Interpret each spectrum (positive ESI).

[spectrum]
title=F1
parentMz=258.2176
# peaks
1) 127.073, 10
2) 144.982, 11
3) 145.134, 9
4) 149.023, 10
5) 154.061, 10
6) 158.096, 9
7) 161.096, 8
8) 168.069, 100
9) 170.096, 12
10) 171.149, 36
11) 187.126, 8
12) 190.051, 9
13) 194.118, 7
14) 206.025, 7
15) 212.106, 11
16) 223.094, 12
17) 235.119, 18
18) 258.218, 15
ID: Ion formula C13H28N3O2+; adduct and structure open. This scan alone may not settle the call. Some main peaks are unassigned, so the spectrum may be mixed.

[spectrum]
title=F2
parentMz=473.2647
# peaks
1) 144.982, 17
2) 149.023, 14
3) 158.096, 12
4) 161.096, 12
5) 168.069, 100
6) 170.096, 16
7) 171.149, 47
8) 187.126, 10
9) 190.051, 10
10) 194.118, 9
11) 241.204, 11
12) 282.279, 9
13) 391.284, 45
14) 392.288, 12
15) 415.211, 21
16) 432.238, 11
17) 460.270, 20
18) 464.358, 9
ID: Best ion formula, uncertain: C26H37N2O6+. This ion alone may not settle the call.
Annotated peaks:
  149.023 = C8H5O3+
  158.096 = C11H12N+
  161.096 = C11H13O+
  168.069 = C11H8N2+•
  170.096 = C12H12N+
  171.149 = C9H19N2O+
  190.051 = C10H8NO3+
  194.118 = C11H16NO2+
  415.211 = C24H31O6+ (C2H6N2 lost)
  432.238 = C24H34NO6+ (C2H3N lost)

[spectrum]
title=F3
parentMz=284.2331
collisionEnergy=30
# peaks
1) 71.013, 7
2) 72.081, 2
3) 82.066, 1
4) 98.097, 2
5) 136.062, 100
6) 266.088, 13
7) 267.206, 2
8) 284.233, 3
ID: Small ions: 71.013 C3H3O2+.

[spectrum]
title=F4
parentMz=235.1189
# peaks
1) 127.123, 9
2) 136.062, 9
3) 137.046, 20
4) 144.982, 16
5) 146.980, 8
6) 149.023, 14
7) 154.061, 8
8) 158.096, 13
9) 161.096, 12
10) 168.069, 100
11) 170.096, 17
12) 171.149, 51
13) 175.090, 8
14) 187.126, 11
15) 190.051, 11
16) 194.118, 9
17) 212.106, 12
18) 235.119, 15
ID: Ion formula C11H15N4O2+; adduct and structure open. This scan alone may not settle the call.

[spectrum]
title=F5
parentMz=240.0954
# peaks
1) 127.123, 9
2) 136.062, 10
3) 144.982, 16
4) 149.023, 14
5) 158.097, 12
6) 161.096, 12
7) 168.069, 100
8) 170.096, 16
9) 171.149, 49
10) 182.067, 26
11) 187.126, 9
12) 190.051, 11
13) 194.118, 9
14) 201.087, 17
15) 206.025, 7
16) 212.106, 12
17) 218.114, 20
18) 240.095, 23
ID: Ion formula C8H15N3NaO4+; adduct and structure open. This scan alone may not settle the call. Some main peaks are unassigned, so the spectrum may be mixed.

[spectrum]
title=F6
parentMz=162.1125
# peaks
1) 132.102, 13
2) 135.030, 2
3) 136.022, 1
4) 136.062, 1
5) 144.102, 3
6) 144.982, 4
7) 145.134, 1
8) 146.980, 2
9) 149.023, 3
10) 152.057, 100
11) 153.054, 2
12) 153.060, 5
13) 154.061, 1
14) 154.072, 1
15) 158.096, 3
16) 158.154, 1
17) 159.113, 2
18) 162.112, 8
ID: Ion formula C7H16NO3+; adduct and structure open. This scan alone may not settle the call. Some main peaks are unassigned, so the spectrum may be mixed.

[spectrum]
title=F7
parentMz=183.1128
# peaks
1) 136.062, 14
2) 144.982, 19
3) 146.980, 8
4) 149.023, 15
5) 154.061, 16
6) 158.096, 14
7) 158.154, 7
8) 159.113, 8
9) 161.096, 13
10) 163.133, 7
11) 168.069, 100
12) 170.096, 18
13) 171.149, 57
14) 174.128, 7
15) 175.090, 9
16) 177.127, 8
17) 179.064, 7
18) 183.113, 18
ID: Ion formula C9H15N2O2+; adduct and structure open. This scan alone may not settle the call. Some main peaks are unassigned, so the spectrum may be mixed.

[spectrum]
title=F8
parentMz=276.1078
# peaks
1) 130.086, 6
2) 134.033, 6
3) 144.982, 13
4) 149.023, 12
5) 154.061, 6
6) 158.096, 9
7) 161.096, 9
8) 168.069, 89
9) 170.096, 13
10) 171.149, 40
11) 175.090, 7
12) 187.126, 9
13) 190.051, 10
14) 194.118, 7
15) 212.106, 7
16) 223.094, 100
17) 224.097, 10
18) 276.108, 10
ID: Ion formula C11H18NO7+; adduct and structure open. This scan alone may not settle the call. Some main peaks are unassigned, so the spectrum may be mixed.

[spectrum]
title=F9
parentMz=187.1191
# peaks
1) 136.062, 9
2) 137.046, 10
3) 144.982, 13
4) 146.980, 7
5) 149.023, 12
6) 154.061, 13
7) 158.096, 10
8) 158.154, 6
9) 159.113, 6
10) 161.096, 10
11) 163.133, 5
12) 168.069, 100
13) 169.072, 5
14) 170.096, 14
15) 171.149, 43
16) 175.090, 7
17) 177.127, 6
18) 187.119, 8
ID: Ion formula C7H15N4O2+; adduct and structure open. This scan alone may not settle the call. Some main peaks are unassigned, so the spectrum may be mixed.

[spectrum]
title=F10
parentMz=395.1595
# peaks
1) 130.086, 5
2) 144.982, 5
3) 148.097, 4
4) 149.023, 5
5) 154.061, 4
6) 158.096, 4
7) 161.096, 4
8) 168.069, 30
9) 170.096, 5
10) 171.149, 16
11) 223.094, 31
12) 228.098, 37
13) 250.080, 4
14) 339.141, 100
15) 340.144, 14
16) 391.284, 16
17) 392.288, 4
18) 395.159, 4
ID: Small ions: 171.149 C9H19N2O+, 170.096 C12H12N+.

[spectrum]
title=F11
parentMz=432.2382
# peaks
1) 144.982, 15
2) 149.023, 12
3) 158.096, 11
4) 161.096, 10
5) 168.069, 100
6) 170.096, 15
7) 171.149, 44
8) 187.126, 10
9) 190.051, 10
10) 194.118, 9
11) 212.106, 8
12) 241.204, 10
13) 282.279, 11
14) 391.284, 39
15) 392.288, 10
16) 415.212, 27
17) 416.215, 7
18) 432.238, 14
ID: Best ion formula, uncertain: C24H34NO6+. This scan alone may not settle the call. Some main peaks are unassigned, so the spectrum may be mixed.

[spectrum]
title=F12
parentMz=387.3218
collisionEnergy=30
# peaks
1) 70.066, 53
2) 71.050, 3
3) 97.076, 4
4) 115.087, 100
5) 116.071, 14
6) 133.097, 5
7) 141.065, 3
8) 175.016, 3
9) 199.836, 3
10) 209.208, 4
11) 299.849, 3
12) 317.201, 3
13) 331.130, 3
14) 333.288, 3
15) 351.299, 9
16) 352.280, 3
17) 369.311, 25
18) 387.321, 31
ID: Tentatively 3-hydroxyhexadecanoyl ornithine, CCCCCCCCCCCCCC(O)CC(=O)NC(CCCN)C(=O)O or a related isomer (C21H42N2O4, [M+H]+).
Annotated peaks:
  70.066 = C4H8N+
  115.087 = C5H11N2O+
  116.071 = C5H10NO2+
  133.097 = C5H13N2O2+
  387.321 = C21H43N2O4+ (precursor)
Structure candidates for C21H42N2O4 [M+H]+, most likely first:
  54% 3-hydroxyhexadecanoyl ornithine, CCCCCCCCCCCCCC(O)CC(=O)NC(CCCN)C(=O)O
  46% other

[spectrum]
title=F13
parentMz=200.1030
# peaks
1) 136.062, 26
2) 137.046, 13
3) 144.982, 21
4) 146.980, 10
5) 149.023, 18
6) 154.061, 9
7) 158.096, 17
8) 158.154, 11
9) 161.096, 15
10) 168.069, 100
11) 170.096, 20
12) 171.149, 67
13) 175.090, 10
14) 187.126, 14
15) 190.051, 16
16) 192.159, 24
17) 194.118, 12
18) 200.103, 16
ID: Ion formula C8H14N3O3+; adduct and structure open. This scan alone may not settle the call. Some main peaks are unassigned, so the spectrum may be mixed.

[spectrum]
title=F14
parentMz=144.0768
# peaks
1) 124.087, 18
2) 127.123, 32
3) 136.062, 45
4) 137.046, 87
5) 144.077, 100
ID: Best ion formula, uncertain: C5H10N3O2+. Some main peaks are unassigned, so the spectrum may be mixed.

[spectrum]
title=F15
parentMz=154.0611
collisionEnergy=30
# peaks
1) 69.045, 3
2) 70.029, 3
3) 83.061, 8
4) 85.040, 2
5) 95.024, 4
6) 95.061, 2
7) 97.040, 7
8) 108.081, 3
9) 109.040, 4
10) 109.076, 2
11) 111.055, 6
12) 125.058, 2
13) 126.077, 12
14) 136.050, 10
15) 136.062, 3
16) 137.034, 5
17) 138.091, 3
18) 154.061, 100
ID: C6H8N3O2+; most likely C6H7N3O2 as [M+H]+. No structure assigned.
Annotated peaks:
  69.045 = C3H5N2+ (C3H3NO2 lost)
  70.029 = C3H4NO+ (C3H4N2O lost)
  83.061 = C4H7N2+ (C2HNO2 lost)
  85.040 = C3H5N2O+ (C3H3NO lost)
  95.024 = C4H3N2O+ (C2H5NO lost)
  95.061 = C5H7N2+ (CHNO2 lost)
  97.040 = C4H5N2O+ (C2H3NO lost)
  109.040 = C5H5N2O+ (CH3NO lost)
  111.055 = C5H7N2O+ (HNCO lost)
  125.058 = C5H7N3O+•
  136.050 = C6H6N3O+ (H2O lost)
  137.034 = C6H5N2O2+ (NH3 lost)
  154.061 = C6H8N3O2+ (precursor)

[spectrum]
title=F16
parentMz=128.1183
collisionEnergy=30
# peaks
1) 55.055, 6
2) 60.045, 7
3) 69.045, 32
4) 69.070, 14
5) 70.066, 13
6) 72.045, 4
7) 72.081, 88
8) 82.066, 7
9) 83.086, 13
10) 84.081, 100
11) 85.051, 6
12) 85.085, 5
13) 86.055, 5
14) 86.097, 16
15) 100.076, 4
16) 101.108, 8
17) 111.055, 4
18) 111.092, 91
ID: Best ion formula, uncertain: C6H14N3+. This spectrum alone may not be enough to confirm it.
Annotated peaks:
  55.055 = C4H7+ (C2H7N3 lost)
  69.045 = C3H5N2+ (C3H9N lost)
  69.070 = C5H9+ (CH5N3 lost)
  70.066 = C4H8N+ (C2H6N2 lost)
  72.081 = C4H10N+ (C2H4N2 lost)
  82.066 = C5H8N+ (CH6N2 lost)
  84.081 = C5H10N+ (CH4N2 lost)
  86.097 = C5H12N+ (CH2N2 lost)
  101.108 = C5H13N2+ (HCN lost)
  111.092 = C6H11N2+ (NH3 lost)

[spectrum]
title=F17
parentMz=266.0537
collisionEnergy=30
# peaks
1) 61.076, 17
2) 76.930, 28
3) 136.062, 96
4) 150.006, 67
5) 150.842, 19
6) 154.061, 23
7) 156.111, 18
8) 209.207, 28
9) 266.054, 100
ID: Ion formula C9H13KN3O4+; adduct and structure open. This ion alone may not settle the call.

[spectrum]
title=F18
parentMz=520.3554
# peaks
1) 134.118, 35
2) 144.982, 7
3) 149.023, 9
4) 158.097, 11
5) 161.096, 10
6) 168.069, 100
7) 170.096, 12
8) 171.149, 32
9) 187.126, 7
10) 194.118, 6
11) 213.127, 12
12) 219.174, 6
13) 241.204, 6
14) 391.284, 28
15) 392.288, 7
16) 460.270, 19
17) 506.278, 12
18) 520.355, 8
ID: Small ions: 171.149 C9H19N2O+, 170.096 C12H12N+, 161.096 C11H13O+, 158.097 C11H12N+, 149.023 C8H5O3+, 134.118 C6H16NO2+.

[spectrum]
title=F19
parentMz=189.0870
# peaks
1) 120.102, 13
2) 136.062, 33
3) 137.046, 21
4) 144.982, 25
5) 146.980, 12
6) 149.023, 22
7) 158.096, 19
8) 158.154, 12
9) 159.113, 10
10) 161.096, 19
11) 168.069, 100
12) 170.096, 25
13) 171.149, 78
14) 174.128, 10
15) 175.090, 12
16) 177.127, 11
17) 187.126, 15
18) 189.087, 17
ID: Ion formula C7H13N2O4+; adduct and structure open. This scan alone may not settle the call. Some main peaks are unassigned, so the spectrum may be mixed.

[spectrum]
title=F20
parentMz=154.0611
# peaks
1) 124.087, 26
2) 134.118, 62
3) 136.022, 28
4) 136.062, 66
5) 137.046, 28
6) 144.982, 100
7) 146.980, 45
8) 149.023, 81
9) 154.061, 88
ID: Ion formula C6H8N3O2+; adduct and structure open. This scan alone may not settle the call. Some main peaks are unassigned, so the spectrum may be mixed.

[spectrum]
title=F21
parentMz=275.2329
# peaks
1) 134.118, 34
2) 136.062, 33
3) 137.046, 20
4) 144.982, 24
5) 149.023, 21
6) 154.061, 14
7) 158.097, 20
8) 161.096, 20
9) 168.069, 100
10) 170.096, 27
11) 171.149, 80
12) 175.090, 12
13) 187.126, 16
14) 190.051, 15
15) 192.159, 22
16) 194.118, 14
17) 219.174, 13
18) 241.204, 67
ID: Best ion formula, uncertain: C14H31N2O3+. This scan alone may not settle the call. Some main peaks are unassigned, so the spectrum may be mixed.

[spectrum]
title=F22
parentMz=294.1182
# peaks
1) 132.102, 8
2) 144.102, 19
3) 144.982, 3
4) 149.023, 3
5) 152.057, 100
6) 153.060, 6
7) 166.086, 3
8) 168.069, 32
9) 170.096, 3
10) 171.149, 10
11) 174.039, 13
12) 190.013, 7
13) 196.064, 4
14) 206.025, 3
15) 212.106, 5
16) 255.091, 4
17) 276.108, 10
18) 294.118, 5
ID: Likely N-Acetylmuramic Acid, CC(=O)NC1C(O)OC(CO)C(O)C1OC(C)C(=O)O or a close isomer (C11H19NO8, [M+H]+). Class: Organooxygen compounds. This scan alone may not settle the call.
Annotated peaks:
  132.102 = C6H14NO2+
  144.102 = C7H14NO2+
  152.057 = C4H10NO5+
  276.108 = C11H18NO7+ (H2O lost)
  294.118 = C11H20NO8+ (precursor)
Structure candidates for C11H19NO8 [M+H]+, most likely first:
  57% N-Acetylmuramic Acid, CC(=O)NC1C(O)OC(CO)C(O)C1OC(C)C(=O)O
  43% other

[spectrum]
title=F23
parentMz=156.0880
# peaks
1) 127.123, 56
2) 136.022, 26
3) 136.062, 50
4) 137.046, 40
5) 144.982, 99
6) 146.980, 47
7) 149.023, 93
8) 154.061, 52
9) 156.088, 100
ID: Ion formula C5H10N5O+; adduct and structure open. This scan alone may not settle the call. Some main peaks are unassigned, so the spectrum may be mixed.

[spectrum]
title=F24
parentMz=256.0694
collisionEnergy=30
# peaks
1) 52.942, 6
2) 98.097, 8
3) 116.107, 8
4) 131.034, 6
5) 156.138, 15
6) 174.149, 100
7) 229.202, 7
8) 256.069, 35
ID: Ion formula C8H15KN3O4+; adduct and structure open. This ion alone may not settle the call. Some main peaks are unassigned, so the spectrum may be mixed.

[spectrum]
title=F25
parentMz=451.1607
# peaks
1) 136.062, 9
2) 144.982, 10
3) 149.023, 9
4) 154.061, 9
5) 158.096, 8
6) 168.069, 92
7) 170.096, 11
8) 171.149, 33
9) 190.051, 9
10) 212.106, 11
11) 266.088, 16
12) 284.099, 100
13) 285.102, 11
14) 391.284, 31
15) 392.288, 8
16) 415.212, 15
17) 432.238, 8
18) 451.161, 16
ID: Small ions: 171.149 C9H19N2O+, 170.096 C12H12N+, 158.096 C11H12N+, 154.061 C6H8N3O2+, 149.023 C8H5O3+, 136.062 C5H6N5+.
